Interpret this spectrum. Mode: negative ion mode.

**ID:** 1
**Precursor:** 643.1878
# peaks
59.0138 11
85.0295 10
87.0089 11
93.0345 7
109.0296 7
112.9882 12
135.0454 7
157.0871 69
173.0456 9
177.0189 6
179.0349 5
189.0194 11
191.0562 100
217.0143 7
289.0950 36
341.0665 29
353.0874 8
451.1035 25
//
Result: Tentative composition C28H35O17-. CE 27.5.
Peak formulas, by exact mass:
  m/z 59.0138 C2H3O2-
  m/z 85.0295 C4H5O2-
  m/z 87.0089 C3H3O3-
  m/z 93.0345 C6H5O-
  m/z 109.0296 C6H5O2-
  m/z 112.9882 C4HO4-
  m/z 135.0454 C8H7O2-
  m/z 157.0871 C8H13O3-
  m/z 173.0456 C7H9O5-
  m/z 177.0189 C9H5O4-
  m/z 179.0349 C9H7O4-
  m/z 191.0562 C7H11O6-
  m/z 341.0665 C18H13O7-
  m/z 353.0874 C16H17O9-

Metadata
Study organism: Tamarindus indica
Mass spectrometer: Q Exactive
Study: Reference metabolome of Tamarindus indica, several tissues, redundant spectra removed
